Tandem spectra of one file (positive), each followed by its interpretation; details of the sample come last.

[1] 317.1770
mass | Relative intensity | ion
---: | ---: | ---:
99.0469 | 84 | 
105.0317 | 116 | C7H5O+
107.0479 | 999 | C7H7O+
121.0595 | 87 | 
126.0484 | 81 | 
129.0540 | 87 | C6H9O3+ (C13H16O lost)
133.0627 | 207 | C9H9O+ (C10H16O3 lost)
134.0634 | 116 | 
137.0576 | 91 | C8H9O2+ (C11H16O2 lost)
146.0234 | 78 | 
147.0808 | 120 | C10H11O+ (C9H14O3 lost)
149.0595 | 453 | C9H9O2+ (C10H16O2 lost)
158.9613 | 78 | 
163.1318 | 81 | C8H19O3+ (C11H6O lost)
176.1187 | 103 | 
187.1095 | 162 | C13H15O+ (C6H10O3 lost)
188.1117 | 113 | 
220.1038 | 155 | 
281.1569 | 103 | 
282.1525 | 107 | 
283.0996 | 94 | 
313.2130 | 84 | 
Result: Tentative composition C19H25O4+. Retention 188 s.

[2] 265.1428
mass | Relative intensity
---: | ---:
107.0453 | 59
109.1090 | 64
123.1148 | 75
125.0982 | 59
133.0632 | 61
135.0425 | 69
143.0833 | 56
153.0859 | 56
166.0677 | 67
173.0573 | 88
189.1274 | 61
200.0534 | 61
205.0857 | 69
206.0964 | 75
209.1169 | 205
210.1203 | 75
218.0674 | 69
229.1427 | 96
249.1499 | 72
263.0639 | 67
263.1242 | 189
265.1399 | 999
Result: Tentative composition C15H21O4+. Retention 188 s.

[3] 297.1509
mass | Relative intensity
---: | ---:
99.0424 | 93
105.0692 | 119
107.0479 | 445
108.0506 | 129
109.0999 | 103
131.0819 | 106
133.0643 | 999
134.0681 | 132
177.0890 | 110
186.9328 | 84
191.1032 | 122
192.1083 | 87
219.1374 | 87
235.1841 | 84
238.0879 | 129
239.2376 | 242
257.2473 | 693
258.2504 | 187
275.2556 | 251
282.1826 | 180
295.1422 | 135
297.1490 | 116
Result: Tentative composition C19H21O3+. This scan alone may not settle the call. Some main peaks are unassigned, so the spectrum may be mixed. Retention 192 s.

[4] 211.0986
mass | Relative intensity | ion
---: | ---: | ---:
105.0330 | 406 | C7H5O+ (C4H10O3 lost)
106.0353 | 43 | 
149.0594 | 999 | C9H9O2+ (C2H6O2 lost)
150.0621 | 113 | 
Result: Tentatively 2-(2-Hydroxyethoxy)ethyl benzoate, O=C(OCCOCCO)c1ccccc1 (C11H14O4, [M+H]+). Retention 194 s.
Possible structures for C11H14O4 [M+H]+ (probability): 2-(2-Hydroxyethoxy)ethyl benzoate, O=C(OCCOCCO)c1ccccc1 (0.57); 2-(1-hydroxyethoxy)ethyl benzoate, CC(O)OCCOC(=O)c1ccccc1 (0.04); none of these (0.39)

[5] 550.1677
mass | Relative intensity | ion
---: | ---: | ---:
151.0683 | 117 | 
151.0903 | 112 | 
174.9352 | 122 | 
181.0301 | 101 | 
184.0816 | 122 | C5H14NO6+
185.0784 | 207 | 
196.0192 | 128 | C6H7NNaO5+
232.1270 | 106 | C12H19NNaO2+
272.1509 | 133 | 
337.1048 | 962 | 
337.1548 | 170 | 
337.1950 | 106 | 
338.1040 | 282 | 
339.1024 | 106 | 
339.1803 | 170 | 
355.2125 | 106 | 
365.1204 | 106 | 
379.1648 | 122 | C25H24NaO2+ (C2H5NO8 lost)
525.4948 | 149 | 
527.9908 | 106 | 
548.2662 | 138 | 
550.1609 | 999 | C27H29NNaO10+ (precursor)
Result: Tentatively Pirozadil, COc1cc(C(=O)OCc2cccc(COC(=O)c3cc(OC)c(OC)c(OC)c3)n2)cc(OC)c1OC (C27H29NO10, [M+Na]+). This scan alone may not settle the call. Retention 195 s.
Possible structures for C27H29NO10 [M+Na]+ (probability): Pirozadil, COc1cc(C(=O)OCc2cccc(COC(=O)c3cc(OC)c(OC)c(OC)c3)n2)cc(OC)c1OC (0.53); none of these (0.47)

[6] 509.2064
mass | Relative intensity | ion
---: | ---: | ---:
108.0179 | 68 | 
137.0608 | 73 | C8H9O2+
138.0278 | 60 | 
140.0473 | 81 | 
153.0516 | 200 | 
181.0483 | 999 | C9H9O4+
182.0551 | 114 | 
197.0561 | 65 | 
199.0538 | 255 | 
233.0771 | 117 | C13H13O4+
241.0761 | 68 | 
251.0808 | 94 | 
275.1339 | 68 | 
315.1269 | 62 | C11H23O10+ (C14H10O lost)
325.0927 | 101 | C15H17O8+ (C10H16O3 lost)
343.1005 | 390 | C15H19O9+ (C10H14O2 lost)
344.1065 | 185 | 
345.1060 | 70 | 
388.1234 | 83 | 
444.2602 | 65 | 
489.9792 | 62 | 
507.2644 | 112 | 
Result: Ion C25H33O11+, likely [M+H]+ of C25H32O11; structure open. This scan alone may not settle the call. Retention 195 s.

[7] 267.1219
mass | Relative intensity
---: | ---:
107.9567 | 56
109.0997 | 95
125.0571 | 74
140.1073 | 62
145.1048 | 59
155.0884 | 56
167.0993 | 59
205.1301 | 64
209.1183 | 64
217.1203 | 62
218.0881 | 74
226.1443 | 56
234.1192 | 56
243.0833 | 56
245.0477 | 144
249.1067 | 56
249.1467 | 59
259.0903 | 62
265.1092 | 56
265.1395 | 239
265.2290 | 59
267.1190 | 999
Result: Tentative composition C14H19O5+. This scan alone may not settle the call. Retention 199 s.

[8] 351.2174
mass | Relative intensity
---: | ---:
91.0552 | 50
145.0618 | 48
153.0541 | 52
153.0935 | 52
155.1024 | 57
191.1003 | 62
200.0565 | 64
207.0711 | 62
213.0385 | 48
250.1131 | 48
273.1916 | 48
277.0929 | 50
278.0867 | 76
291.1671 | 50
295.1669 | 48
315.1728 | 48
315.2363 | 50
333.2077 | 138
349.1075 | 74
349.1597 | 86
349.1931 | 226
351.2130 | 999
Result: Tentative composition C20H31O5+. This scan alone may not settle the call. Retention 201 s.

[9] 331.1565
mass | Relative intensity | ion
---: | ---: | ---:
105.0324 | 218 | C7H5O+
137.0572 | 151 | C8H9O2+ (C11H14O3 lost)
141.0951 | 107 | 
149.0583 | 999 | C9H9O2+ (C10H14O3 lost)
150.0619 | 210 | 
151.0738 | 563 | C9H11O2+ (C10H12O3 lost)
153.0885 | 95 | C9H13O2+ (C10H10O3 lost)
163.0723 | 301 | 
165.0701 | 95 | C13H9+ (C6H14O5 lost)
167.0703 | 127 | C9H11O3+ (C10H12O2 lost)
189.0878 | 155 | C12H13O2+ (C7H10O3 lost)
195.0838 | 119 | 
197.0573 | 103 | C13H9O2+ (C6H14O3 lost)
207.0977 | 198 | 
253.1203 | 262 | C17H17O2+ (C2H6O3 lost)
254.0905 | 155 | 
255.0984 | 258 | C16H15O3+ (C3H8O2 lost)
277.1777 | 190 | 
285.1108 | 166 | C17H17O4+ (C2H6O lost)
287.1252 | 535 | C17H19O4+ (C2H4O lost)
295.1805 | 103 | 
313.1438 | 182 | C19H21O4+ (H2O lost)
Result: Tentative composition C19H23O5+. Retention 202 s.
Possible structures for C19H22O5 [M+H]+ (probability): Tetrahydrosappanone A Trimethyl Ether, COc1ccc2c(c1)OCC(Cc1ccc(OC)c(OC)c1)C2O (0.07); COc1ccc(C=Cc2cc(OC)c(OC)c(OC)c2)cc1OC (0.06); COc1cc(OC)c(OC)cc1C=Cc1ccc(OC)c(OC)c1 (0.06); none of these (0.81)

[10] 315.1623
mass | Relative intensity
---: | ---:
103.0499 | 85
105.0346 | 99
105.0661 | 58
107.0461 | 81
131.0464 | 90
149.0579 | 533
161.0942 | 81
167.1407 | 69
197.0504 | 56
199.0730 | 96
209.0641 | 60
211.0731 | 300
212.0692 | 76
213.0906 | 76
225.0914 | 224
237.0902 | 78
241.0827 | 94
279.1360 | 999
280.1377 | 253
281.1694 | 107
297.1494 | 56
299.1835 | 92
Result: Likely metal adduct ion. Retention 204 s.

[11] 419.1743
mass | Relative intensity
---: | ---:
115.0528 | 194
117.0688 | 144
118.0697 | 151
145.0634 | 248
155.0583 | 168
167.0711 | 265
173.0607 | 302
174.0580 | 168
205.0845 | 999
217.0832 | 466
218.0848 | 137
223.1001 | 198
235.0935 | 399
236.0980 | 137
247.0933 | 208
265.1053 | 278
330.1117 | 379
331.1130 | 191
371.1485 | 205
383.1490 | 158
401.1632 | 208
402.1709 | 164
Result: Likely metal adduct ion. Retention 217 s.

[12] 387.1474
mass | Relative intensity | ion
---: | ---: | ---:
167.0706 | 321 | C9H11O3+
177.0527 | 182 | C10H9O3+
191.0715 | 260 | 
192.0784 | 175 | 
195.0645 | 168 | C10H11O4+ (C11H12O3 lost)
205.0636 | 303 | C15H9O+ (C6H14O6 lost)
215.0651 | 278 | 
219.0788 | 250 | C16H11O+ (C5H12O6 lost)
251.0679 | 225 | C16H11O3+ (C5H12O4 lost)
275.0727 | 193 | 
291.0980 | 193 | C19H15O3+ (C2H8O4 lost)
305.0802 | 410 | C19H13O4+ (C2H10O3 lost)
307.0956 | 260 | C19H15O4+ (C2H8O3 lost)
319.0947 | 446 | C20H15O4+ (CH8O3 lost)
337.1072 | 999 | C20H17O5+ (CH6O2 lost)
338.1054 | 346 | 
339.1212 | 435 | C20H19O5+ (CH4O2 lost)
351.1209 | 842 | C21H19O5+ (2 H2O lost)
352.1236 | 171 | 
357.1312 | 428 | C20H21O6+ (CH2O lost)
369.1315 | 685 | C21H21O6+ (H2O lost)
370.1330 | 296 | 
Result: Tentative composition C21H23O7+. This scan alone may not settle the call. Retention 219 s.

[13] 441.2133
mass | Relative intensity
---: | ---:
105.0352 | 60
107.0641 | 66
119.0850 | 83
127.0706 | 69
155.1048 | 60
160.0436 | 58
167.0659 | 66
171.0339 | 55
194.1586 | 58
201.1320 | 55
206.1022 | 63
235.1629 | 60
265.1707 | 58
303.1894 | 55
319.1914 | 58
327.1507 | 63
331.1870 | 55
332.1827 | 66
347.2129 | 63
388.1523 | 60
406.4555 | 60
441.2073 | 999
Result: Tentative composition C20H34NaO9+. Another ion of the same compound would help confirm this. Retention 246 s.

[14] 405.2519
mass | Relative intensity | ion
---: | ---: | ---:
125.0973 | 60 | C8H13O+
149.0584 | 67 | C9H9O2+
155.1032 | 77 | 
170.1017 | 60 | 
171.1020 | 232 | C9H15O3+
189.1105 | 147 | C9H17O4+
217.1413 | 199 | C11H21O4+ (C9H16O4 lost)
218.1490 | 75 | 
227.1246 | 254 | C12H19O4+ (C8H18O4 lost)
228.1336 | 62 | 
245.1373 | 306 | C12H21O5+ (C8H16O3 lost)
246.1413 | 72 | 
267.1266 | 62 | 
277.1771 | 62 | C17H25O3+ (C3H12O5 lost)
368.2555 | 72 | 
369.2265 | 222 | C20H33O6+ (2 H2O lost)
370.2228 | 75 | 
385.2609 | 80 | 
387.2364 | 999 | C20H35O7+ (H2O lost)
388.2399 | 321 | 
389.2186 | 105 | C19H33O8+ (CH4 lost)
389.2439 | 92 | 
Result: Tentative composition C20H37O8+. Retention 250 s.

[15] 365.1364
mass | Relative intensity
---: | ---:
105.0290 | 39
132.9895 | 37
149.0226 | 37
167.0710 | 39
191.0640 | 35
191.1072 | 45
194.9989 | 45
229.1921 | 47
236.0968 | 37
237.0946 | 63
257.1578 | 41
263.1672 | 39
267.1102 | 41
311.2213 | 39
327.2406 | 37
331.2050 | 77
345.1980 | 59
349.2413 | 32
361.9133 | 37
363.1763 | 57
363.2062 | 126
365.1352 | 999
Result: Tentative composition C20H22NaO5+. Another ion of the same compound would help confirm this. Retention 261 s.

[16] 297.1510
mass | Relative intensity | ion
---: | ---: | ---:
95.0871 | 89 | 
99.0747 | 85 | 
105.0691 | 81 | C8H9+ (C11H12O3 lost)
107.0481 | 999 | C7H7O+ (C12H14O2 lost)
108.0540 | 292 | 
125.0949 | 111 | C8H13O+ (C11H8O2 lost)
133.0618 | 74 | 
134.0694 | 74 | 
141.0549 | 96 | C7H9O3+ (C12H12 lost)
151.1074 | 78 | 
159.1345 | 78 | 
160.9857 | 89 | 
177.1351 | 89 | 
182.1070 | 96 | 
183.0015 | 89 | 
239.2416 | 148 | 
241.1558 | 89 | C17H21O+ (C2O2 lost)
257.2463 | 411 | 
275.2544 | 133 | 
278.1761 | 78 | 
295.1488 | 107 | 
295.2283 | 85 | 
Result: Tentative composition C19H21O3+. Retention 262 s.
Possible structures for C19H20O3 [M+H]+ (probability): Platyphyllenone, O=C(C=CCCc1ccc(O)cc1)CCc1ccc(O)cc1 (0.20); none of these (0.80)

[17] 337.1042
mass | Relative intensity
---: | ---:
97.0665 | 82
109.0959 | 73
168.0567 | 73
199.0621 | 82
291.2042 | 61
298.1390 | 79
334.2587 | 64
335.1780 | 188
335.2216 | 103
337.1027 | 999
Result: Tentative composition C18H18NaO5+. Another ion of the same compound would help confirm this. Retention 264 s.

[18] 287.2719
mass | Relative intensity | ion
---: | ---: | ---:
98.0582 | 75 | C5H8NO+ (C11H27NO lost)
104.0837 | 97 | 
113.0559 | 71 | 
125.0932 | 160 | 
131.1093 | 97 | 
135.0864 | 82 | 
144.9779 | 71 | 
145.0976 | 93 | C6H13N2O2+ (C10H22 lost)
169.1228 | 89 | 
182.1610 | 56 | 
199.0621 | 97 | 
226.2159 | 999 | C14H28NO+ (C2H7NO lost)
227.2188 | 194 | 
229.9874 | 82 | 
235.1995 | 75 | 
243.1288 | 82 | 
269.2493 | 78 | 
270.2423 | 142 | C16H32NO2+ (NH3 lost)
271.1906 | 82 | 
271.2486 | 52 | 
285.1126 | 82 | 
285.2795 | 183 | 
Result: Tentative composition C16H35N2O2+. This scan alone may not settle the call. Retention 264 s.

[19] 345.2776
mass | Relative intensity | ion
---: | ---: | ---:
105.0336 | 77 | C7H5O+
107.0492 | 42 | C7H7O+
146.0771 | 32 | 
163.0745 | 194 | C10H11O2+ (C8H26N2O2 lost)
164.0793 | 41 | 
226.2155 | 999 | C14H28NO+ (C4H9NO3 lost)
227.2183 | 194 | 
345.2737 | 349 | C18H37N2O4+ (precursor)
Result: [M+H]+ of C18H36N2O4; probably CCCCCCCCCCCC(=O)NCCN(CCO)CC(=O)O or a near isomer. Retention 271 s.
Possible structures for C18H36N2O4 [M+H]+ (probability): CCCCCCCCCCCC(=O)NCCN(CCO)CC(=O)O (0.74); none of these (0.26)

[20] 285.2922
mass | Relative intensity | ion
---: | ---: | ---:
95.0858 | 77 | C7H11+ (C10H26N2O lost)
97.1013 | 71 | C7H13+ (C10H24N2O lost)
103.0727 | 111 | 
109.0987 | 99 | C8H13+ (C9H24N2O lost)
113.0940 | 86 | C7H13O+ (C10H24N2 lost)
121.1003 | 68 | C9H13+ (C8H24N2O lost)
125.0972 | 74 | C8H13O+ (C9H24N2 lost)
131.1078 | 71 | 
133.0584 | 80 | 
144.9995 | 65 | 
149.1336 | 111 | 
157.0970 | 65 | 
171.0988 | 71 | 
201.1828 | 83 | 
207.1683 | 74 | 
229.2193 | 89 | 
233.1885 | 77 | 
238.1696 | 71 | 
240.2299 | 999 | C15H30NO+ (C2H7N lost)
241.2355 | 213 | 
247.2354 | 77 | 
283.1459 | 77 | 
Result: Tentative composition C17H37N2O+. This scan alone may not settle the call. Retention 272 s.
Possible structures for C17H36N2O [M+H]+ (probability): N-[2-(dimethylamino)ethyl]tridecanamide, CCCCCCCCCCCCC(=O)NCCN(C)C (0.09); N-[3-(Dimethylamino)propyl]dodecanamide, CCCCCCCCCCCC(=O)NCCCN(C)C (0.08); N-[3-(ethylamino)propyl]dodecanamide, CCCCCCCCCCCC(=O)NCCCNCC (0.04); none of these (0.79)

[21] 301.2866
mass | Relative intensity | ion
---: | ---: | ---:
240.2300 | 999 | C15H30NO+ (C2H7NO lost)
241.2339 | 204 | 
242.2331 | 45 | 
301.2841 | 210 | C17H37N2O2+ (precursor)
Result: Ion C17H37N2O2+, likely [M+H]+ of C17H36N2O2; structure open. This scan alone may not settle the call. Retention 274 s.
Possible structures for C17H36N2O2 [M+H]+ (probability): lauramidopropyl dimethylamine oxide, CCCCCCCCCCCC(=O)NCCC[N+](C)(C)[O-] (0.40); none of these (0.60)

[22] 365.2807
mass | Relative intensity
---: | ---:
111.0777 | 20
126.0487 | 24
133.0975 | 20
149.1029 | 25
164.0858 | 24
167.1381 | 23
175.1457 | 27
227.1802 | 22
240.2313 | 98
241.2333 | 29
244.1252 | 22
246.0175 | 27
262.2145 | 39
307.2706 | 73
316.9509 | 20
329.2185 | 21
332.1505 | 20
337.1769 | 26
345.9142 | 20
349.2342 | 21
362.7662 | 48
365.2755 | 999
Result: Tentative composition C19H38N2NaO3+. This scan alone may not settle the call. Retention 276 s.

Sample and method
Sample origin: Homo sapiens
MS platform: maXis
This injection: material: skin swab
Project: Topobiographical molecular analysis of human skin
